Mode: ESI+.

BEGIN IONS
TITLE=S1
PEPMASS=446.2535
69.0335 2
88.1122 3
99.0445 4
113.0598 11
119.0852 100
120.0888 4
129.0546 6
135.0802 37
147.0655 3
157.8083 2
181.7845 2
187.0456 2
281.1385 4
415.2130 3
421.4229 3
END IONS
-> Likely formula C25H32O6 ([M+NH4]+, ion C25H36NO6+). Retention time: 1.1 min. CE 30.
Peak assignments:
- 113.0598 = C6H9O2+
- 119.0852 = C9H11+
- 129.0546 = C6H9O3+
- 135.0802 = C9H11O+
- 281.1385 = C15H21O5+
Candidates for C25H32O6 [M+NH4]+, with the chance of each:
- 13% Cc1ccc(C2OC(C(O)CO)C3OC(c4ccc(C)c(C)c4)OC(C)C3O2)cc1C
- 9% Cc1ccc(C2OC3COC(c4ccc(C(C)C)cc4)OC3C(C(O)CO)O2)cc1C
- 5% Cc1ccc(C2OCC3OC(c4ccc(C(C)C)cc4)OC(C(O)CO)C3O2)cc1C
- 73% something else

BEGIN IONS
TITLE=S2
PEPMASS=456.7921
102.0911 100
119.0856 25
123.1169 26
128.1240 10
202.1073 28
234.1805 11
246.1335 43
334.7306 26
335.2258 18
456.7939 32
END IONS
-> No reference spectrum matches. Formula: undetermined. By mass alone: 123.1169 C9H15+, 119.0856 C9H11+, 102.0911 C5H12NO+. The spectrum may be mixed. Retention time: 1.1 min. CE 30.

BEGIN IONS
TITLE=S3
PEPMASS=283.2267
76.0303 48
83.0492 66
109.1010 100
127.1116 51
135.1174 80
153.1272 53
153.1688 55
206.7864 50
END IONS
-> Ion formula probably C17H31O3+. This scan alone may not settle the call. Retention time: 1.1 min. CE 30.
Peak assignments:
- 76.0303 = C6H4+•
- 83.0492 = C5H7O+
- 109.1010 = C8H13+
- 127.1116 = C8H15O+
- 135.1174 = C10H15+
- 153.1272 = C10H17O+
Candidates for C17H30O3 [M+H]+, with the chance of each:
- 12% Listenolide, CCCCCCCCCCCC=C1C(=O)OC(C)C1O
- 9% 5-hydroxy-3,4-dimethyl-5-undecylfuran-2-one, CCCCCCCCCCCC1(O)OC(=O)C(C)=C1C
- 79% something else

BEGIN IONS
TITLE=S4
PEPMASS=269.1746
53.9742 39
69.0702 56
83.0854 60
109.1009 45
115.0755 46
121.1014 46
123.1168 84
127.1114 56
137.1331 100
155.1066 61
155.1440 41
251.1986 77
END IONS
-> Ion formula probably C15H25O4+. The spectrum may be mixed. Retention time: 1.1 min. CE 30.
Peak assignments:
- 69.0702 = C5H9+
- 83.0854 = C6H11+
- 109.1009 = C8H13+
- 115.0755 = C6H11O2+
- 121.1014 = C9H13+
- 123.1168 = C9H15+
- 127.1114 = C8H15O+
- 137.1331 = C10H17+
- 155.1066 = C9H15O2+

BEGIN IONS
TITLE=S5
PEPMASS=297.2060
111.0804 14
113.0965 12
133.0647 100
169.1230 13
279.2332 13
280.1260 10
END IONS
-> Ion formula probably C17H29O4+. This scan alone may not settle the call. The spectrum may be mixed. Retention time: 1.1 min. CE 30.
Peak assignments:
- 111.0804 = C7H11O+
- 113.0965 = C7H13O+
- 133.0647 = C9H9O+
Candidates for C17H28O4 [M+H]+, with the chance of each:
- 28% 10-Deoxymethynolide, CCC1OC(=O)C(C)C(O)C(C)CC(C)C(=O)C=CC1C
- 3% COC1OC2(OC)CC3(O)CCCC(C)C3(C)CC2=C1C
- 3% COC1OCC2=C1CC(C)(OC)C1CC(C)(C)CC1C2O
- 66% something else

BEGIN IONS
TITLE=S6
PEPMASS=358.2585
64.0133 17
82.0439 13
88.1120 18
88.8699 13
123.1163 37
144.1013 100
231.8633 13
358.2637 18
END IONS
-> Ion formula probably C19H36NO5+. The spectrum may be mixed. Retention time: 1.1 min. CE 30.
Peak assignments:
- 88.1120 = C5H14N+
- 123.1163 = C9H15+
- 144.1013 = C7H14NO2+

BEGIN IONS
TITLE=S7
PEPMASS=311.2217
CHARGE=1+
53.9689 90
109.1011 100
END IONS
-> Ion formula probably C18H31O4+. This scan alone may not settle the call. Retention time: 1.1 min. CE 30.
Peak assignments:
- 109.1011 = C8H13+
Candidates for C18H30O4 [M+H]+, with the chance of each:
- 13% Plymuthipyranone B, CCCCCCCCCC1CC(=O)C(=C(O)CCC)C(=O)O1
- 4% 3-(1-hydroxydecylidene)-6-propyloxane-2,4-dione, CCCCCCCCCC(O)=C1C(=O)CC(CCC)OC1=O
- 4% 6-pentyl-5,15-dioxabicyclo[10.2.1]pentadecane-4,14-dione, CCCCCC1CCCCCC2CC(=O)C(CCC(=O)O1)O2
- 79% something else

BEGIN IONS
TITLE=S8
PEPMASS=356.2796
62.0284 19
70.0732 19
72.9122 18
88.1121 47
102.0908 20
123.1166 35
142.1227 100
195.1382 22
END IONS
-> Ion formula probably C20H38NO4+. The spectrum may be mixed. Retention time: 1.1 min. CE 30.
Peak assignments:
- 88.1121 = C5H14N+
- 102.0908 = C5H12NO+
- 123.1166 = C9H15+
- 142.1227 = C8H16NO+
- 195.1382 = C12H19O2+
Candidates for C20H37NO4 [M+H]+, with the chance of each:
- 10% 8-(12-oxododecanoylamino)octanoic acid, O=CCCCCCCCCCCC(=O)NCCCCCCCC(=O)O
- 6% 4-(2-oxododecanoylamino)octanoic acid, CCCCCCCCCCC(=O)C(=O)NC(CCCC)CCC(=O)O
- 84% something else

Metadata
Species: Caenorhabditis elegans
Mass spectrometer: Thermo Orbitrap ID-X Tribrid
This injection: time: day 1 adult; medium: NGM plates with OP50, 51 mM NaCl; material: whole worms (day 1 adults); genotype: osm-8(dr170) ptr-23(dr180) double mutant; method: positive mode lipidomics, C18; sample source: C.Elegans tissue
Dataset: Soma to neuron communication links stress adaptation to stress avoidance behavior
